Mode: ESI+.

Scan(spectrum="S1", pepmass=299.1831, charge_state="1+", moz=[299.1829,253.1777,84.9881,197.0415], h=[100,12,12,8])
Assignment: Best ion formula, uncertain: C14H28NaO5+. Eluted at 7.7 min.

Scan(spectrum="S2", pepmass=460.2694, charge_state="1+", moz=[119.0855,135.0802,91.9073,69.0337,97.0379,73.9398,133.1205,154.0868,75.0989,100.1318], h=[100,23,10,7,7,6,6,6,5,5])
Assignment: No confident formula. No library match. Eluted at 9.2 min.

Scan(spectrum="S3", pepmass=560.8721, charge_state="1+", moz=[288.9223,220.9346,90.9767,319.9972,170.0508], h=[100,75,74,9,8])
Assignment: Likely inorganic or metal-containing ion. Confidence 0.80. Eluted at 0.3 min.

Scan(spectrum="S4", pepmass=198.1853, charge_state="1+", moz=[198.1852,91.0542,115.9642,133.9754,86.0600,74.9377,181.1006,75.0306], h=[100,57,44,17,14,6,4,3], ann=["C12H24NO+ precursor","C7H7+ (loss of C5H17NO)","","","C4H8NO+ (loss of C8H16)","","",""])
Assignment: [M+H]+ of C12H23NO; best candidate, uncertain: N-Octyl-2-pyrrolidone, CCCCCCCCN1CCCC1=O. Confidence 0.68. Eluted at 4.7 min.
Candidates for C12H23NO [M+H]+, with the chance of each: N-Octyl-2-pyrrolidone, CCCCCCCCN1CCCC1=O (0.68); N-octylbut-2-enamide, CC=CC(=O)NCCCCCCCC (0.04); something else (0.28)

Scan(spectrum="S5", pepmass=242.2845, charge_state="1+", moz=[242.2838,57.0703,71.0858,85.1012,71.9512,188.8777,208.1561,167.1708,159.1443], h=[100,29,19,14,7,7,7,7,7], ann=["C16H36N+ precursor","C4H9+ (loss of C12H27N)","C5H11+ (loss of C11H25N)","C6H13+ (loss of C10H23N)","","","","",""])
Assignment: The ion is C16H36N+. Class: Organonitrogen compounds. A better scan would help confirm this. Confidence 0.98. Eluted at 5.4 min.

Scan(spectrum="S6", pepmass=277.1008, charge_state="1+", moz=[216.1020,277.1005,84.0808,139.0865,137.0055,114.0007,232.0780,122.0603,178.0322,188.1073], h=[100,33,28,17,14,13,13,10,8,8], ann=["C13H14NO2+ (loss of CH3NS)","C14H17N2O2S+ precursor","C5H10N+ (loss of C9H7NO2S)","C7H11N2O+ (loss of C7H6OS)","C7H5OS+ (loss of C7H12N2O)","C4H4NOS+ (loss of C10H13NO)","C13H14NOS+ (loss of CH3NO)","C7H8NO+ (loss of C7H9NOS)","C9H8NOS+ (loss of C5H9NO)","C12H14NO+ (loss of C2H3NOS)"])
Assignment: Ion C14H17N2O2S+, likely [M+H]+ of C14H16N2O2S; structure open. Confidence 0.84. Eluted at 0.6 min.

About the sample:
Mass spectrometer: Q Exactive
Run details: treatment: Amoxicillin; drug class: beta-lactam; method: C18 reverse phase, positive ESI, Q Exactive; extract: methanol-water (1:1); material: drug tablet or capsule
Project: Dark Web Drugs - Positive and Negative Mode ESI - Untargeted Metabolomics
